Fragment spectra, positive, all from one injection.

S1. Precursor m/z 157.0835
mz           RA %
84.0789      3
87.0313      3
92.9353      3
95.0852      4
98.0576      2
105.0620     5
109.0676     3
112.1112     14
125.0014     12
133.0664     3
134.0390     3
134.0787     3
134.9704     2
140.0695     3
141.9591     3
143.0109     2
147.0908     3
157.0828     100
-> Not annotated. Retention 37 s.

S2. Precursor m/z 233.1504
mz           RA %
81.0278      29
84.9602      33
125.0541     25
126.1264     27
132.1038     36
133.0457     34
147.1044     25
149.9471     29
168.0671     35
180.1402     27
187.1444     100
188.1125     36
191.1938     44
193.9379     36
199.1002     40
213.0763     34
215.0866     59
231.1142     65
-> Ion formula C10H21N2O4+; adduct and structure open. This scan alone may not settle the call. Retention 37 s.

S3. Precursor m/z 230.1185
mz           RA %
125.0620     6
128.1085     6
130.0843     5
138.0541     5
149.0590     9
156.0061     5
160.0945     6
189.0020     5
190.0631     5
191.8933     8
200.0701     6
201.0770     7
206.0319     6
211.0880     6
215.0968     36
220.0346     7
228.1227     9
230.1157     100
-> Tentative composition C14H16NO2+. This scan alone may not settle the call. Retention 38 s.

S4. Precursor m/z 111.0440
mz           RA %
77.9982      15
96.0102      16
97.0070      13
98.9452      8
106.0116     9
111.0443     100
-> Tentative composition C6H7O2+. Retention 38 s.

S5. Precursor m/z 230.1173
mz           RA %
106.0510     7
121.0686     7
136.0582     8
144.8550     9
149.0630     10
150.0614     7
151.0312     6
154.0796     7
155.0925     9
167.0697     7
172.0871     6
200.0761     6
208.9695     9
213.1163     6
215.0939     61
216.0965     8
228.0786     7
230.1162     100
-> Ion formula C14H16NO2+; adduct and structure open. Retention 39 s.

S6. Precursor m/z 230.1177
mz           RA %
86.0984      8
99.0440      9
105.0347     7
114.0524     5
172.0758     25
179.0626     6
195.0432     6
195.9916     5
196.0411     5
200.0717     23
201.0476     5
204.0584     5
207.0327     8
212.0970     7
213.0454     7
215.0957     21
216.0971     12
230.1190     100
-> Small ions: 99.0440 C5H7O2+. Retention 40 s.

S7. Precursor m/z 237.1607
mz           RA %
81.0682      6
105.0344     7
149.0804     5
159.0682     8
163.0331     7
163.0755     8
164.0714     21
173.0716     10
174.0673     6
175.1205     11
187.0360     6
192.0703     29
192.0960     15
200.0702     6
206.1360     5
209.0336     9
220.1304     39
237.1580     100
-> Tentative composition C13H21N2O2+. This scan alone may not settle the call. Retention 41 s.

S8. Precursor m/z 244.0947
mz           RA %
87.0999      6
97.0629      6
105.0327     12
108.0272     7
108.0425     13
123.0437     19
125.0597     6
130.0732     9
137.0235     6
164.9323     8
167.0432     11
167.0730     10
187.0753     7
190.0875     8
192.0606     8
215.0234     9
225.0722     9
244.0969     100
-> Small ions: 125.0597 C7H9O2+, 123.0437 C7H7O2+. Retention 41 s.

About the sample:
Organism or sample type: Homo sapiens
MS platform: maXis
Study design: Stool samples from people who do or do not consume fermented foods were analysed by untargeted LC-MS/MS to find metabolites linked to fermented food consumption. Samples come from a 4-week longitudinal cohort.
Sample: material: feces
Dataset: Danone fermentation study
Accession: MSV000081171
